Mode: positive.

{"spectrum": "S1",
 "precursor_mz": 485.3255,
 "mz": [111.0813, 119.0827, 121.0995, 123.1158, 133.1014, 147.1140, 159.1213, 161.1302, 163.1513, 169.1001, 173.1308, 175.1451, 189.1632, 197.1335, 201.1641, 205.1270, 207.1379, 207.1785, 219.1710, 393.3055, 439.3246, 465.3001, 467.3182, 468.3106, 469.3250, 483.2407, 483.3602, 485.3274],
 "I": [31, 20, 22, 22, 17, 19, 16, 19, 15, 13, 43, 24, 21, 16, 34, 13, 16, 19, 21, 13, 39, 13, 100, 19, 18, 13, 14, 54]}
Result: Ion formula C30H45O5+; adduct and structure open. A better scan would help confirm this. Observed at 5.0 min.

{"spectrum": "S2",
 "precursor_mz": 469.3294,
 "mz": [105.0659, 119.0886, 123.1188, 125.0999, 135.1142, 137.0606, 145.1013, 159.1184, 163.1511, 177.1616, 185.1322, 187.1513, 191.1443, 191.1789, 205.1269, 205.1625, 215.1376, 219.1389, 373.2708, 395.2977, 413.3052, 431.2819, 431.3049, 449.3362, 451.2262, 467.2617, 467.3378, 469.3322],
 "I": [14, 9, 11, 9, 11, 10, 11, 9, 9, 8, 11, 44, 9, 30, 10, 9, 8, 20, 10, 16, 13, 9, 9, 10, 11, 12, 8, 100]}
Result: Ion formula probably C30H45O4+. A better scan would help confirm this. Observed at 5.1 min.

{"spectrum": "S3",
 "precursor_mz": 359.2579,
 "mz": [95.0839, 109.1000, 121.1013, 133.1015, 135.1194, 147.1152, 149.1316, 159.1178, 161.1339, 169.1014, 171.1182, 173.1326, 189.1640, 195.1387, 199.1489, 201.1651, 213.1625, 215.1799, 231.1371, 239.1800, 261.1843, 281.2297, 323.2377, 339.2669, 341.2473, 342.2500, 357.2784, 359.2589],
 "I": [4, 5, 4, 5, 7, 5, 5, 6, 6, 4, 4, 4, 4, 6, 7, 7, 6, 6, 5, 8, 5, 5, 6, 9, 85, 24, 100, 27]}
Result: Ion formula C23H35O3+; adduct and structure open. A better scan would help confirm this. Observed at 5.1 min.

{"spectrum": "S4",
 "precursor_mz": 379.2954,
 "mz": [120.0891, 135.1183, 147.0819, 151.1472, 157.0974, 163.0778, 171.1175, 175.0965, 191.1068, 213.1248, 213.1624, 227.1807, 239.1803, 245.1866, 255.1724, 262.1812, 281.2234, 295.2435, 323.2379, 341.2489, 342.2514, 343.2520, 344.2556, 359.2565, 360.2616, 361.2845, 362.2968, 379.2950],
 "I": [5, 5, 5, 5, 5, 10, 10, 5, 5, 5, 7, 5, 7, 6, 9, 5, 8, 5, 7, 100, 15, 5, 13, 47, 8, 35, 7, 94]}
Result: Ion formula probably C22H39N2O3+. A better scan would help confirm this. Much of the strong signal is not assigned to this ion. Observed at 5.1 min.

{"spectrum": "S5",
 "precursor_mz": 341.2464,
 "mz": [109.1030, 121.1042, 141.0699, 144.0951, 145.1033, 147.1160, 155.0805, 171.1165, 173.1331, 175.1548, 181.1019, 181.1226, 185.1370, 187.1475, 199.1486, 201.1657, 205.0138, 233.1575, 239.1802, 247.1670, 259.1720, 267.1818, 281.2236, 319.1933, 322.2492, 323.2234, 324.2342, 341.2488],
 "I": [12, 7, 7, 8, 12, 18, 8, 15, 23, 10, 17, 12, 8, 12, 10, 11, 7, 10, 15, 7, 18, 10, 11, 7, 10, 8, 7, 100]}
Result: Ion formula C23H33O2+; adduct and structure open. A better scan would help confirm this. Observed at 5.1 min.

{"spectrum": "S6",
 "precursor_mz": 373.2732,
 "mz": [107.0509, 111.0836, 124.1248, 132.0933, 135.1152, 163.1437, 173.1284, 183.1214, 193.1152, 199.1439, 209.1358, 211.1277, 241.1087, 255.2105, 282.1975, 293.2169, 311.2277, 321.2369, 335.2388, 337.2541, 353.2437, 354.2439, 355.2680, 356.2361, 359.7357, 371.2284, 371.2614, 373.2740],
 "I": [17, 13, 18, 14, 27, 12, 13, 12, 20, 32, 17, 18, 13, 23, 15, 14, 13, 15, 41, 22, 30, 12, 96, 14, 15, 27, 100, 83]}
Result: Ion formula probably C24H37O3+. Observed at 5.1 min.

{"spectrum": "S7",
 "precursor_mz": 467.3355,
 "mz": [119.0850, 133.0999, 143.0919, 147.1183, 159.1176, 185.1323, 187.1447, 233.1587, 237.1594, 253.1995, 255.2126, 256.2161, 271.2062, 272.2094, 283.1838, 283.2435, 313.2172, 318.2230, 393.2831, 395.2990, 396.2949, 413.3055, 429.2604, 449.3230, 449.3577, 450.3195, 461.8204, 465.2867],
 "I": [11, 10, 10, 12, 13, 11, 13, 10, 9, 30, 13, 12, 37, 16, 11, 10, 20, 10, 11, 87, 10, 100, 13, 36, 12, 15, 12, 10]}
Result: Likely formula C27H46O6 ([M+H]+, ion C27H47O6+). Much of the strong signal is not assigned to this ion. Observed at 5.1 min.

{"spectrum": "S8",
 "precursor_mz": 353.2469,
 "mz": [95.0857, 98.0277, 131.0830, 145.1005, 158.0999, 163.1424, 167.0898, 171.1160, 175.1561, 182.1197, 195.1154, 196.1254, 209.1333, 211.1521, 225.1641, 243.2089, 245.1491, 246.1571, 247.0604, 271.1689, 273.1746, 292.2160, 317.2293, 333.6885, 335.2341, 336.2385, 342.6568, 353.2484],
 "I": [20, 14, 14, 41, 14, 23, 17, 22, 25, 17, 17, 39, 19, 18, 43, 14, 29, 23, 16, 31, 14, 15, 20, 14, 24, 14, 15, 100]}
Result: Ion formula probably C24H33O2+. Much of the strong signal is not assigned to this ion. Observed at 5.1 min.

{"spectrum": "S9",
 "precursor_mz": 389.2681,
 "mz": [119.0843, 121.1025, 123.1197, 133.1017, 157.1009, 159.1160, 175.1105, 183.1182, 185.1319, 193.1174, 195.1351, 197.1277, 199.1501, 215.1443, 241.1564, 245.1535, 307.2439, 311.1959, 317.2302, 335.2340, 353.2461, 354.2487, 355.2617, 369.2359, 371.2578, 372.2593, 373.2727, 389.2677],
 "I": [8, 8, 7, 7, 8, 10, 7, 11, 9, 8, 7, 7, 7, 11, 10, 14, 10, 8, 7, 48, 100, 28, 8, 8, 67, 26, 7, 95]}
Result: Ion formula C24H37O4+; adduct and structure open. A better scan would help confirm this. Observed at 5.1 min.
Assigned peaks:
  133.1017: C10H13+
  157.1009: C12H13+
  159.1160: C12H15+
  175.1105: C12H15O+
  185.1319: C14H17+
  245.1535: C16H21O2+ loss of C8H16O2
  353.2461: C24H33O2+ loss of 2 H2O
  371.2578: C24H35O3+ loss of H2O
  389.2677: C24H37O4+ precursor
Structure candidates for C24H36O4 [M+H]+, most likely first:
  3,12-Diketocholanic acid, CC(CCC(=O)O)C1CCC2C3CCC4CC(=O)CCC4(C)C3CC(=O)C12C, p=0.09
  3,11-Dioxo-5beta-cholan-24-oic Acid, CC(CCC(=O)O)C1CCC2C3CCC4CC(=O)CCC4(C)C3C(=O)CC12C, p=0.04
  other, p=0.87

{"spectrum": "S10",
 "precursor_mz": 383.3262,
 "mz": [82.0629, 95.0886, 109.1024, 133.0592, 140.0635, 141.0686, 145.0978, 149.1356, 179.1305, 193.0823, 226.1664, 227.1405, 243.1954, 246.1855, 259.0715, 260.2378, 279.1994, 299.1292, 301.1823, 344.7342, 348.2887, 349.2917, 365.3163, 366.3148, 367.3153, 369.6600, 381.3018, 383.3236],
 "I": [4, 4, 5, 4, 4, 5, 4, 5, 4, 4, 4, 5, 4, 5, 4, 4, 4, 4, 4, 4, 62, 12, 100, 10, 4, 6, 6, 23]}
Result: Ion formula probably C22H43N2O3+. A better scan would help confirm this. Observed at 5.1 min.
Assigned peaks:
  348.2887: C22H38NO2+ loss of H2O + NH3
  365.3163: C22H41N2O2+ loss of H2O
  383.3236: C22H43N2O3+ precursor

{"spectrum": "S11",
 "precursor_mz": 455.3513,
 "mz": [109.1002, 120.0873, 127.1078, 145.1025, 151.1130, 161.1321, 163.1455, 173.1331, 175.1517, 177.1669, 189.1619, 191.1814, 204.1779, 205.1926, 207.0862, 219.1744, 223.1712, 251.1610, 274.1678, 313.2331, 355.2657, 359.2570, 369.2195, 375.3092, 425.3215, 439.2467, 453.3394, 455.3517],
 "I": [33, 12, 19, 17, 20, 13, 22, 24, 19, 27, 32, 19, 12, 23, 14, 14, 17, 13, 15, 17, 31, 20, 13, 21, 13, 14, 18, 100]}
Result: Ion formula C30H47O3+; adduct and structure open. Much of the strong signal is not assigned to this ion. Observed at 5.1 min.

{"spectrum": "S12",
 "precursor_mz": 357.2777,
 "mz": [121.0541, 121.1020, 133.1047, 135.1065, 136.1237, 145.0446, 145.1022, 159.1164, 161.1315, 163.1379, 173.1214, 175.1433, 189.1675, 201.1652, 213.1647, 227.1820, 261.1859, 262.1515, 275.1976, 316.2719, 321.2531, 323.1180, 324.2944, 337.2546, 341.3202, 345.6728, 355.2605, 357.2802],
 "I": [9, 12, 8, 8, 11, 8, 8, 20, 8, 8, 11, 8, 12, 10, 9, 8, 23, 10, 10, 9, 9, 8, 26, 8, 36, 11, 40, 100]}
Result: Ion formula C24H37O2+; adduct and structure open. A better scan would help confirm this. Observed at 5.2 min.

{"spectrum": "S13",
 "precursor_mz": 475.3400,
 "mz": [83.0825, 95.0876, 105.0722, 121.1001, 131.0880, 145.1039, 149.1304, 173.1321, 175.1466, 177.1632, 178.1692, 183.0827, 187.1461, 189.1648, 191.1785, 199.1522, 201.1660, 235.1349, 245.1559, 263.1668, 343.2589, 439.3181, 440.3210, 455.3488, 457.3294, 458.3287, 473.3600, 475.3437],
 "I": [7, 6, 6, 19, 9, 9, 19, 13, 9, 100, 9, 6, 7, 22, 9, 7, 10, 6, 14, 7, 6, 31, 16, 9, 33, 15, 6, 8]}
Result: Ion formula probably C29H47O5+. A better scan would help confirm this. Observed at 5.2 min.
Assigned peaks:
  121.1001: C9H13+
  173.1321: C13H17+
  177.1632: C13H21+
  191.1785: C14H23+
  439.3181: C29H43O3+ loss of 2 H2O
  457.3294: C29H45O4+ loss of H2O
  475.3437: C29H47O5+ precursor

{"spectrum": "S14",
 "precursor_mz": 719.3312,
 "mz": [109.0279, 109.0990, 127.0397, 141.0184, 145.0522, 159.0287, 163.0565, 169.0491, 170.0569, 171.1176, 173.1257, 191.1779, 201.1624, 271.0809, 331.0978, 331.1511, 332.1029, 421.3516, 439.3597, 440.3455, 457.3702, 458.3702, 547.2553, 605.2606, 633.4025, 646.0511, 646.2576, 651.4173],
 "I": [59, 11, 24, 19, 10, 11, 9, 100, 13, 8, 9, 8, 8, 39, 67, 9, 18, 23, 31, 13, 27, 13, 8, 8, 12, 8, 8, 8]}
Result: Low-mass fragments fit 159.0287 C6H7O5+, 141.0184 C6H5O4+. Observed at 5.2 min.

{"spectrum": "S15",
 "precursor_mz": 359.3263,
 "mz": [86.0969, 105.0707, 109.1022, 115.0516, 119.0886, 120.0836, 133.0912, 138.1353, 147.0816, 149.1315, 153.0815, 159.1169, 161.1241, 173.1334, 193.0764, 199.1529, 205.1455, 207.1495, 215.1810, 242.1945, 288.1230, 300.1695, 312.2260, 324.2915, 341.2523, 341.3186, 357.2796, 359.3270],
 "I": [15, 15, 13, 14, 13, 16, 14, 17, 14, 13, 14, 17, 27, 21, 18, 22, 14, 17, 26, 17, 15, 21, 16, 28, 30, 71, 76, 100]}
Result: Low-mass fragments fit 159.1169 C12H15+, 86.0969 C5H12N+. Possible markers: 86.0969 (leucine or isoleucine immonium). Observed at 5.2 min.

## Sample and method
Species: Mus musculus
MS platform: maXis
Study: CalTech murine model autism study
Repository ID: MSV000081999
